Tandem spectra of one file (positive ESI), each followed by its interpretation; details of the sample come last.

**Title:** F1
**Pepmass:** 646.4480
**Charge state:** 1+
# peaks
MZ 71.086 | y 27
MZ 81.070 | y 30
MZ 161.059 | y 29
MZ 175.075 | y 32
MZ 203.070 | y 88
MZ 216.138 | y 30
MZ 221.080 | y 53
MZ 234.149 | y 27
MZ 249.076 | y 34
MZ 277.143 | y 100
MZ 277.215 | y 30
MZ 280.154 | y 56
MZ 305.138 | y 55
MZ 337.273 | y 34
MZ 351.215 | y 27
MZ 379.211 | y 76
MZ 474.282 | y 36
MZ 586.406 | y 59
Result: Fragments with one fitting formula: 81.070 C6H9+, 71.086 C5H11+. No confident formula. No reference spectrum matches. RT 9.2 min.

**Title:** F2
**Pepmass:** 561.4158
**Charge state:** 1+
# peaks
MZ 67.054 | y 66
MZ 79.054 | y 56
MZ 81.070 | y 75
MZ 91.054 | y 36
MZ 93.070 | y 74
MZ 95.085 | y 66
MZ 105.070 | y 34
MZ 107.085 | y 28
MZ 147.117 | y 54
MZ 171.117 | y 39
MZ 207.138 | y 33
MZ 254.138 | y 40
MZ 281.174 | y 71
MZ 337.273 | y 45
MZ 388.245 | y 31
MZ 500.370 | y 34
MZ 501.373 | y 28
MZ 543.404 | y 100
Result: Ion formula probably C34H57O6+. RT 9.2 min.
Peak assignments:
543.404: C34H55O5+ (H2O lost)
337.273: C21H37O3+
281.174: C16H25O4+
207.138: C13H19O2+
171.117: C13H15+
147.117: C11H15+
107.085: C8H11+
105.070: C8H9+
95.085: C7H11+
93.070: C7H9+
91.054: C7H7+
81.070: C6H9+
79.054: C6H7+
67.054: C5H7+

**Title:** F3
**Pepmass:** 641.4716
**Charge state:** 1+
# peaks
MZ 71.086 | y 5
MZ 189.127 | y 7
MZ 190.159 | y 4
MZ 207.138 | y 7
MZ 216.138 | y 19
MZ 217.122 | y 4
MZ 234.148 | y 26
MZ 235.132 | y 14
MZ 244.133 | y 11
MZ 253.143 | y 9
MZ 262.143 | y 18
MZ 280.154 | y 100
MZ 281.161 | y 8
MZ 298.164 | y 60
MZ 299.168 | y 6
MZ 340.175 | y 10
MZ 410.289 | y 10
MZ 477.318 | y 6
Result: Ion formula probably C35H65N2O8+. RT 9.2 min.
Peak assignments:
477.318: C23H45N2O8+ (C12H20 lost)
410.289: C23H40NO5+
340.175: C17H26NO6+
298.164: C15H24NO5+
280.154: C15H22NO4+
262.143: C15H20NO3+
253.143: C14H21O4+
244.133: C15H18NO2+
235.132: C14H19O3+
234.148: C14H20NO2+
217.122: C14H17O2+
216.138: C14H18NO+
207.138: C13H19O2+
190.159: C13H20N+
189.127: C13H17O+
71.086: C5H11+

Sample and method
Source: Alternaria
MS platform: Q Exactive
Run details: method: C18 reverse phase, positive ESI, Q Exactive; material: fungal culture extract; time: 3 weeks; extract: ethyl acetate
Dataset: Chemical and Genetic Fungal Diversity
